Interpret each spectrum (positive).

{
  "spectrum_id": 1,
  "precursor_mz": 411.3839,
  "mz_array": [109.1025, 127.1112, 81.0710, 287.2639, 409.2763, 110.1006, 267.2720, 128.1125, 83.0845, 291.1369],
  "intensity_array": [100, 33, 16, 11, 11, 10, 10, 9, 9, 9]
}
Composition C26H51O3+; not identified further. A better scan would help confirm this. It comes off at 8.4 min.

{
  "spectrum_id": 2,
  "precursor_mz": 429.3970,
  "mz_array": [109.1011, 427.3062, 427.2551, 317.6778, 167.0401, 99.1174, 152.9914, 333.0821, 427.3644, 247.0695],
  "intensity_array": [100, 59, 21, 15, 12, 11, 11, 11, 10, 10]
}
Small ions: 109.1011 C8H13+, 99.1174 C7H15+. It comes off at 8.4 min.

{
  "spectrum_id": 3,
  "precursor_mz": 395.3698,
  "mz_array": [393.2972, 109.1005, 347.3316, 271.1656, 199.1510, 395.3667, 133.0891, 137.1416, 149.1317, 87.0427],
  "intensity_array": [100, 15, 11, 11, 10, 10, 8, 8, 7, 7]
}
Ion formula probably C29H47+. A better scan would help confirm this. Some main peaks are unassigned, so the spectrum may be mixed. It comes off at 8.4 min.

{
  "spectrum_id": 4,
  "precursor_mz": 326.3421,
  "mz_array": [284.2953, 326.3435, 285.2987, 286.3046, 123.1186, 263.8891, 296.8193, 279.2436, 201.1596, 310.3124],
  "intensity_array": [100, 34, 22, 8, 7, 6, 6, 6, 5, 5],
  "ann": ["C18H38NO+ (loss of C3H6)", "precursor", "", "", "", "", "", "", "", ""]
}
Composition C21H44NO+; not identified further. A better scan would help confirm this. It comes off at 8.5 min.
Structure candidates for C21H43NO [M+H]+, most likely first: N-propyloctadecanamide, CCCCCCCCCCCCCCCCCC(=O)NCCC, p=0.13; not listed, p=0.87

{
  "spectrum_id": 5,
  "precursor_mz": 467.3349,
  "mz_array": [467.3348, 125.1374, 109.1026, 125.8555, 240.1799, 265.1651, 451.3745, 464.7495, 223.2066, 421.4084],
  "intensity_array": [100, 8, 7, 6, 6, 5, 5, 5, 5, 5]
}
Ion formula probably C25H48NaO6+. Another ion of the same compound would help confirm this. It comes off at 8.5 min.

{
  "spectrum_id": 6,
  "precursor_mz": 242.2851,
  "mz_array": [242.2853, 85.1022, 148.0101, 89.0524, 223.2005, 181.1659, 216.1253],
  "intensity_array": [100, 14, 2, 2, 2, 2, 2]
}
Ion formula probably C16H36N+. It comes off at 8.5 min.

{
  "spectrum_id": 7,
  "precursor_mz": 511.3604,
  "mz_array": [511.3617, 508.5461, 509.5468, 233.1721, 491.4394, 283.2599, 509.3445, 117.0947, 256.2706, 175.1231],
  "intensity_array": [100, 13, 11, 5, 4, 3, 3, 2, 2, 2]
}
Ion formula probably C27H52NaO7+. Another ion of the same compound would help confirm this. It comes off at 8.5 min.

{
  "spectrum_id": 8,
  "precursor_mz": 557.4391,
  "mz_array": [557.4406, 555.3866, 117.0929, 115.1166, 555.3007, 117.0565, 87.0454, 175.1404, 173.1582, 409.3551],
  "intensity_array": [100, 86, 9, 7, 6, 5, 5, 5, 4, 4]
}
Ion formula probably C30H62NaO7+. Another ion of the same compound would help confirm this. It comes off at 8.5 min.

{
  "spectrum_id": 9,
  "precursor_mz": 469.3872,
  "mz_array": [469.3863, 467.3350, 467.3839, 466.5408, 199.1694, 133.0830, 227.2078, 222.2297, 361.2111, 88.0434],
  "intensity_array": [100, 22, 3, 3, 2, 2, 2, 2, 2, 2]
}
Ion formula probably C26H54NaO5+. Another ion of the same compound would help confirm this. It comes off at 8.5 min.

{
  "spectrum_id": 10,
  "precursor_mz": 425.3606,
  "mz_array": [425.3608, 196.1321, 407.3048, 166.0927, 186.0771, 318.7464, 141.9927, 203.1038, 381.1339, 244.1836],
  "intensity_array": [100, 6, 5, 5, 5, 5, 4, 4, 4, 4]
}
Ion formula probably C26H49O4+. A better scan would help confirm this. It comes off at 8.6 min.

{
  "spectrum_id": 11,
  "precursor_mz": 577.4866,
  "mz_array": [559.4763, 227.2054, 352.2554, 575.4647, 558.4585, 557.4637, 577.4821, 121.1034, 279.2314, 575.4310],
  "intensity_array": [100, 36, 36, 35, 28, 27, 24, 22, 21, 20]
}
Composition C36H65O5+; not identified further. A better scan would help confirm this. It comes off at 8.6 min.

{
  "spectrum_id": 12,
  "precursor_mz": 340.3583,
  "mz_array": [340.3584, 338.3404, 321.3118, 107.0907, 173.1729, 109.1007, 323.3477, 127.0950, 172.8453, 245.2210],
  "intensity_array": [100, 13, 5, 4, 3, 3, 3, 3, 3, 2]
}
Composition C22H46NO+; not identified further. A better scan would help confirm this. It comes off at 8.6 min.

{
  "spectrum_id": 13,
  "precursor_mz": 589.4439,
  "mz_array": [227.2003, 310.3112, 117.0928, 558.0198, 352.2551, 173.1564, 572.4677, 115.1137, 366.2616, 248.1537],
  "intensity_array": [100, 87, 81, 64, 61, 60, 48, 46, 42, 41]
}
Ion formula probably C36H61O6+. A better scan would help confirm this. Some main peaks are unassigned, so the spectrum may be mixed. It comes off at 8.6 min.

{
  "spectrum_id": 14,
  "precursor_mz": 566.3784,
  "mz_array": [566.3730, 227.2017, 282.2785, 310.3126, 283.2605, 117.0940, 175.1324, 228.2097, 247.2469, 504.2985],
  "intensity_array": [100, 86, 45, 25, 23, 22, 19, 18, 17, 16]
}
No annotation. It comes off at 8.6 min.

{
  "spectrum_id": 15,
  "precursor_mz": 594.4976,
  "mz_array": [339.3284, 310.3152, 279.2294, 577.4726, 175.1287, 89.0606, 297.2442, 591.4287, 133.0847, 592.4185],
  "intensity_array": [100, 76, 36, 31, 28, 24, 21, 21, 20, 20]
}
Ion formula probably C32H68NO8+. A better scan would help confirm this. Some main peaks are unassigned, so the spectrum may be mixed. It comes off at 8.7 min.

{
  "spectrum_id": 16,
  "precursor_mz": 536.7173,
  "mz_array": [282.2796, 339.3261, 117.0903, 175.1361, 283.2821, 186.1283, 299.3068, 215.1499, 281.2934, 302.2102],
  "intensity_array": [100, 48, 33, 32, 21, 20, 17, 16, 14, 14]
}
No confident match or formula. It comes off at 8.7 min.

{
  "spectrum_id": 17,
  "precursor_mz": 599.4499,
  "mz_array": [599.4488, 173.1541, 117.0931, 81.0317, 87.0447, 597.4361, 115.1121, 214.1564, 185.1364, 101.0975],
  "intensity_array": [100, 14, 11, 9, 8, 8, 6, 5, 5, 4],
  "ann": ["precursor", "C10H21O2+", "", "C3H6NaO+", "C4H7O2+", "", "C7H15O+", "", "", ""]
}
Ion formula probably C32H64NaO8+. Another ion of the same compound would help confirm this. It comes off at 8.7 min.

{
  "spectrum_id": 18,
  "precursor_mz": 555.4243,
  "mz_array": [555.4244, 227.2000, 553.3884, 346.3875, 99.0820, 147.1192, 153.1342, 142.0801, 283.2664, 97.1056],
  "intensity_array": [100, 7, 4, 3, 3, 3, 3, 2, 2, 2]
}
Composition C30H60NaO7+; not identified further. A better scan would help confirm this. It comes off at 8.7 min.

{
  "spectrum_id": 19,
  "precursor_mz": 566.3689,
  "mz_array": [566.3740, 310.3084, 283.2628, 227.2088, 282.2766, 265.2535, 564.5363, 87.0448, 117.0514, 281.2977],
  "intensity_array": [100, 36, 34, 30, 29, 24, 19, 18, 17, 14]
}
Small ions: 87.0448 C4H7O2+. It comes off at 8.7 min.

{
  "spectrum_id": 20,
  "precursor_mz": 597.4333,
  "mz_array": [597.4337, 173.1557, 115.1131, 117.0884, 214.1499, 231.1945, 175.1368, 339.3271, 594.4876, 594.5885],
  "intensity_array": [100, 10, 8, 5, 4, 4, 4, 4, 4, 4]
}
Ion formula probably C32H62NaO8+. Another ion of the same compound would help confirm this. It comes off at 8.7 min.

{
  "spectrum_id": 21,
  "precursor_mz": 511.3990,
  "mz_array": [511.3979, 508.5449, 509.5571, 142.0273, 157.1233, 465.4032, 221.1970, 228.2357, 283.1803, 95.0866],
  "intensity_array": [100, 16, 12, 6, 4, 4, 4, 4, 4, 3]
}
Ion formula probably C28H56NaO6+. A better scan would help confirm this. It comes off at 8.7 min.

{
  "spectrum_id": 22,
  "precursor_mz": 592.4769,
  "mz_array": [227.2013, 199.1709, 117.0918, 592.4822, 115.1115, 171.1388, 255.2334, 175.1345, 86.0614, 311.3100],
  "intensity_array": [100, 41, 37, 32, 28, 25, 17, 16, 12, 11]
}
Ion formula probably C32H66NO8+. Another ion of the same compound would help confirm this. It comes off at 8.7 min.

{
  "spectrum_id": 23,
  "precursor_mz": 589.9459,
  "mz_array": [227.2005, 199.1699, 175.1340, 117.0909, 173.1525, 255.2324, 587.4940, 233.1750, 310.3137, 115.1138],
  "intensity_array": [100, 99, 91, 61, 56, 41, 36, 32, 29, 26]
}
Unassigned. It comes off at 8.7 min.

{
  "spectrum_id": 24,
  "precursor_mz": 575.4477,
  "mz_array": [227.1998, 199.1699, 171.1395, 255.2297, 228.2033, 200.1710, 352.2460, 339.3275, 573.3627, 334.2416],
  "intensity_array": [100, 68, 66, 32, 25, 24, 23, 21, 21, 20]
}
Ion formula probably C32H63O8+. A better scan would help confirm this. It comes off at 8.7 min.

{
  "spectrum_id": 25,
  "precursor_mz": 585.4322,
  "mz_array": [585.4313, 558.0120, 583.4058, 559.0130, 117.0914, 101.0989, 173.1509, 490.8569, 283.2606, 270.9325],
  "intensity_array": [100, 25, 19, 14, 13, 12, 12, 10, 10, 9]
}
Small ions: 117.0914 C6H13O2+. It comes off at 8.8 min.

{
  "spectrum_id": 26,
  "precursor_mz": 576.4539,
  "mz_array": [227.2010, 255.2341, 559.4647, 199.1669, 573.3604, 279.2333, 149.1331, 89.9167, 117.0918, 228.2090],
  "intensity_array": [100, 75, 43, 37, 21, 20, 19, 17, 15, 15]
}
Ion formula probably C32H63O8+. The selected precursor is its M+1 isotope peak. It comes off at 8.8 min.

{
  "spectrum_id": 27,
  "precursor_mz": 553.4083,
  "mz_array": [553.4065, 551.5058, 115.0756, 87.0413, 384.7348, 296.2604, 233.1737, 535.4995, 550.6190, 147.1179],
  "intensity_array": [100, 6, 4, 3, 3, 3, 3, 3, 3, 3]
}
Ion formula probably C30H58NaO7+. A better scan would help confirm this. It comes off at 8.8 min.

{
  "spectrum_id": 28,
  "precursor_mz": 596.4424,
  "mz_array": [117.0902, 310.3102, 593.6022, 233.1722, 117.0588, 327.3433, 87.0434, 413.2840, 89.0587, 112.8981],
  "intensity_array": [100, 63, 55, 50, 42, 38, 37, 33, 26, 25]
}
Small ions: 89.0587 C4H9O2+, 87.0434 C4H7O2+. It comes off at 8.8 min.

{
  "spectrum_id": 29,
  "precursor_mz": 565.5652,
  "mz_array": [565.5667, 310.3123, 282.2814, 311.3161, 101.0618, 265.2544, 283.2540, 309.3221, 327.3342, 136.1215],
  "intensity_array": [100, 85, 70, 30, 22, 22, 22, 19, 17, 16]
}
Ion formula probably C36H73N2O2+. A better scan would help confirm this. It comes off at 8.8 min.

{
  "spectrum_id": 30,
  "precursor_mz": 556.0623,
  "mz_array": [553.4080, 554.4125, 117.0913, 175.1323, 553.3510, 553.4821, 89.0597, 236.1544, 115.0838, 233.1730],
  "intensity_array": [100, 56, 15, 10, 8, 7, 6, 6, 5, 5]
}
Small ions: 117.0913 C6H13O2+, 89.0597 C4H9O2+. It comes off at 8.8 min.

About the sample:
Organism: Homo sapiens
Mass spectrometer: maXis impact HD
Extract: 90% ethanol-water
Material: stool (fecal swab)
Method: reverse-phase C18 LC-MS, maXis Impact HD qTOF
Project: American Gut Phase 1 - Metabolomics
